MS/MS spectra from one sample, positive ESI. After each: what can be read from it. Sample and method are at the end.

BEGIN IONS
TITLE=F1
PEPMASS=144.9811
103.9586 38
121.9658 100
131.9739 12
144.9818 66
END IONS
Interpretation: Best ion formula, uncertain: C5H2N2NaS+. Some main peaks are unassigned, so the spectrum may be mixed. Retention 4.4 min.

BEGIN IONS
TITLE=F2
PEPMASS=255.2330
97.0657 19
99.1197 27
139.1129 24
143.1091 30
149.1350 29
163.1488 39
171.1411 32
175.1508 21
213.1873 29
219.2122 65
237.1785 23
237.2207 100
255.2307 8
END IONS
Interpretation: C16H31O2+; most likely C16H30O2 as [M+H]+. No structure assigned. Some main peaks are unassigned, so the spectrum may be mixed. Retention 4.4 min.

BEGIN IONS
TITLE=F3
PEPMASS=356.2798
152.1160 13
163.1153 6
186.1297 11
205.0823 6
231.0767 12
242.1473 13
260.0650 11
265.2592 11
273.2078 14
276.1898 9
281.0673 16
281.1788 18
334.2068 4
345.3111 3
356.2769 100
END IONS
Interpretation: Best ion formula, uncertain: C20H38NO4+. This scan alone may not settle the call. Retention 4.4 min.

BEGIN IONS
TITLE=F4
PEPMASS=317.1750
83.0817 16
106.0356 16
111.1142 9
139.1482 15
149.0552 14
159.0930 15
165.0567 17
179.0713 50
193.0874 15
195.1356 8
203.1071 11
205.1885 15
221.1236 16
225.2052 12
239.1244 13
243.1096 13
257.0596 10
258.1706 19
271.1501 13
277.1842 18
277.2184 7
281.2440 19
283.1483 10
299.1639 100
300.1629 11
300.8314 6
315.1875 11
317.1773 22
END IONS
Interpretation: C19H25O4+; most likely C19H24O4 as [M+H]+. No structure assigned. Some main peaks are unassigned, so the spectrum may be mixed. Retention 4.5 min.

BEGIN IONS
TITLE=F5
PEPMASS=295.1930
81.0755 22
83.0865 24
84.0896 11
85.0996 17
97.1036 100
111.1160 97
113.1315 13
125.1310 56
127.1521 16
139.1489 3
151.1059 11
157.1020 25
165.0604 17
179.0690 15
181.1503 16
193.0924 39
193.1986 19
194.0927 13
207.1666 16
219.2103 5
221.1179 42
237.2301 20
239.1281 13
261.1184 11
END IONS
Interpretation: C14H31O4S+; most likely C14H30O4S as [M+H]+. No structure assigned. Some main peaks are unassigned, so the spectrum may be mixed. Retention 4.7 min.

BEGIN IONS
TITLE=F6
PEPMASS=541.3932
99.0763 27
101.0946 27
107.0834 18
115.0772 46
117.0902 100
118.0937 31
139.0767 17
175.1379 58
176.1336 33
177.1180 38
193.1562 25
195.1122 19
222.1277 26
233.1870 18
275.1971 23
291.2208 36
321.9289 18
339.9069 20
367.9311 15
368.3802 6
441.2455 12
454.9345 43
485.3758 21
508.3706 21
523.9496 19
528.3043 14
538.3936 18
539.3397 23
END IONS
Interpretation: Likely PPG (9), CC(O)COC(C)COC(C)COC(C)COC(C)COC(C)COC(C)COC(C)COC(C)CO (C27H56O10, [M+H]+). Some main peaks are unassigned, so the spectrum may be mixed. Retention 4.7 min.

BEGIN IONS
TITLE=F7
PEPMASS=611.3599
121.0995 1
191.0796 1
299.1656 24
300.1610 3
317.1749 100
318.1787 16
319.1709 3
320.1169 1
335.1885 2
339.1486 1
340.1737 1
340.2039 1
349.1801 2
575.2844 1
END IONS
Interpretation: Best ion formula, uncertain: C28H60NaO8S2+. (p = 0.67). Retention 4.8 min.

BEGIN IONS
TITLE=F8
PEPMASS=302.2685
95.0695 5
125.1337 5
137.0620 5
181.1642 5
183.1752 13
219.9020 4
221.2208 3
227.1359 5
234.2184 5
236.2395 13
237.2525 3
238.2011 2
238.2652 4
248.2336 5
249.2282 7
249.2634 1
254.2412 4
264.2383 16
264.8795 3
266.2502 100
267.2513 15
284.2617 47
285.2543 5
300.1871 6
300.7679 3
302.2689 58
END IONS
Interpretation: Best ion formula, uncertain: C17H36NO3+. This scan alone may not settle the call. Retention 4.8 min.

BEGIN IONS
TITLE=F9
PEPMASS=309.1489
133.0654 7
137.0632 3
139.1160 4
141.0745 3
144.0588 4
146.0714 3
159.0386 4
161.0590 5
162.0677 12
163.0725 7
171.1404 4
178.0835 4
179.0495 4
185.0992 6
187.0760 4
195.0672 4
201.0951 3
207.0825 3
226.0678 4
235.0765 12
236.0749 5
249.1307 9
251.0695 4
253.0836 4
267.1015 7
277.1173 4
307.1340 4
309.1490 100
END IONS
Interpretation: The ion is C20H21O3+. This scan alone may not settle the call. Retention 4.8 min.

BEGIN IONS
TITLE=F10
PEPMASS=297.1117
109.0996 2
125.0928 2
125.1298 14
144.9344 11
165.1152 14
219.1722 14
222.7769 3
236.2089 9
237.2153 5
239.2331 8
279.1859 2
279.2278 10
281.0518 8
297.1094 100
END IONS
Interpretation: Best ion formula, uncertain: C18H17O4+. The call may need more than this one scan. Retention 4.8 min.

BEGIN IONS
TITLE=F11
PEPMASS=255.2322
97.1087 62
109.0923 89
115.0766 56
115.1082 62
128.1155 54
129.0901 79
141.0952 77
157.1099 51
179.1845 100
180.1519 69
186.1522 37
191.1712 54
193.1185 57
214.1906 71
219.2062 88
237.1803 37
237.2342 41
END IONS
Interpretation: The ion is C16H31O2+. This scan alone may not settle the call. Retention 4.9 min.

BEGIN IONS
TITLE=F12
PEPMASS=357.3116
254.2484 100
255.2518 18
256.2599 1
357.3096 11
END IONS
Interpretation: [M+H]+ of C20H40N2O3; a weak lead is carboxymethyl-dimethyl-[3-(tridecanoylamino)propyl]azanium, CCCCCCCCCCCCC(=O)NCCC[N+](C)(C)CC(=O)[O-] or something close to it. (p = 0.51). Retention 4.9 min.
Candidates for C20H40N2O3 [M+H]+, with the chance of each: carboxymethyl-dimethyl-[3-(tridecanoylamino)propyl]azanium, CCCCCCCCCCCCC(=O)NCCC[N+](C)(C)CC(=O)[O-] (0.51) | other (0.49)

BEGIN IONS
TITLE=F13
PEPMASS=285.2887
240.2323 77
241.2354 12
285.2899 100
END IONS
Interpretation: [M+H]+ of C17H36N2O; a weak lead is N-[3-(Dimethylamino)propyl]dodecanamide, CCCCCCCCCCCC(=O)NCCCN(C)C or something close to it. (p = 0.54). Retention 4.9 min.
Candidates for C17H36N2O [M+H]+, with the chance of each: N-[3-(Dimethylamino)propyl]dodecanamide, CCCCCCCCCCCC(=O)NCCCN(C)C (0.54) | N-[2-(dimethylamino)ethyl]tridecanamide, CCCCCCCCCCCCC(=O)NCCN(C)C (0.14) | N-[3-(ethylamino)propyl]dodecanamide, CCCCCCCCCCCC(=O)NCCCNCC (0.08) | other (0.24)

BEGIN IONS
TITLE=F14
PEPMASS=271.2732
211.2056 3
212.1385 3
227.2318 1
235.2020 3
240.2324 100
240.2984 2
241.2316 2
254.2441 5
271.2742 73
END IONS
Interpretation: C16H35N2O+; most likely C16H34N2O as [M+H]+. No structure assigned. (p = 0.99). Retention 4.9 min.
Candidates for C16H34N2O [M+H]+, with the chance of each: N-[3-(methylamino)propyl]dodecanamide, CCCCCCCCCCCC(=O)NCCCNC (0.30) | N-(3-aminopropyl)-N-methyldodecanamide, CCCCCCCCCCCC(=O)N(C)CCCN (0.07) | other (0.63)

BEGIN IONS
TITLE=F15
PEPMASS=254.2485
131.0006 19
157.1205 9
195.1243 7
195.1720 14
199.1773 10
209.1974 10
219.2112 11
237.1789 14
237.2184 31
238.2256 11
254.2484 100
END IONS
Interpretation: Best ion formula, uncertain: C16H32NO+. This scan alone may not settle the call. Retention 4.9 min.

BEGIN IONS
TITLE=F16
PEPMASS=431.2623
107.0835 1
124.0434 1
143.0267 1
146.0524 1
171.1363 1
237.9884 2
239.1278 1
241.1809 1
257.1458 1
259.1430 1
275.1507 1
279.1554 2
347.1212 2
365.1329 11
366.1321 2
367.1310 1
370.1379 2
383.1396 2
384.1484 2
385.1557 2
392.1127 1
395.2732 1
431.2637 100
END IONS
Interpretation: The ion is C20H40NaO8+. This ion alone may not settle the call. Retention 4.9 min.

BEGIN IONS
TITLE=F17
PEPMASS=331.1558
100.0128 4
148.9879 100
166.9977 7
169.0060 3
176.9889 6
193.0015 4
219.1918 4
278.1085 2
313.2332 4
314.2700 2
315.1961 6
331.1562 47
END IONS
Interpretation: C14H28NaO5S+; most likely C14H28O5S as [M+Na]+. No structure assigned. This scan alone may not settle the call. (p = 0.83). Retention 5.0 min.

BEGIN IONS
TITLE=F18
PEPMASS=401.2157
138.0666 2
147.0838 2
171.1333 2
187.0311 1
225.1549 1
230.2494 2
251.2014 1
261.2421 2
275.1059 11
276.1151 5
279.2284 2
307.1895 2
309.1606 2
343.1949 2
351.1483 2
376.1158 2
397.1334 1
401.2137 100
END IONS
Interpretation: The ion is C18H34NaO8+. This scan alone may not settle the call. Retention 5.0 min.

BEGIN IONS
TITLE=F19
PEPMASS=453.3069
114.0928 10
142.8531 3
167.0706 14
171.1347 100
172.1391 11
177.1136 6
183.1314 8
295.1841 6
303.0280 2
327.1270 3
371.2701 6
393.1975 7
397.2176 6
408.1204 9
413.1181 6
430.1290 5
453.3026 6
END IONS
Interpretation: Best ion formula, uncertain: C22H45O9+. This scan alone may not settle the call. Some main peaks are unassigned, so the spectrum may be mixed. Retention 5.0 min.

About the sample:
Organism or sample type: Homo sapiens
Instrument: maXis
Preparation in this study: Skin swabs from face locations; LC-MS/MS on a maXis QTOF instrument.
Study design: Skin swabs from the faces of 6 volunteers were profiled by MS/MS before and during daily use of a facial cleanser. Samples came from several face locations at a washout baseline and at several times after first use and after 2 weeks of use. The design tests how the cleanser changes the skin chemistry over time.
Sample: material: facial skin swab; treatment: Colgate facial cleanser; time: day 14, 0 hours after use
Project: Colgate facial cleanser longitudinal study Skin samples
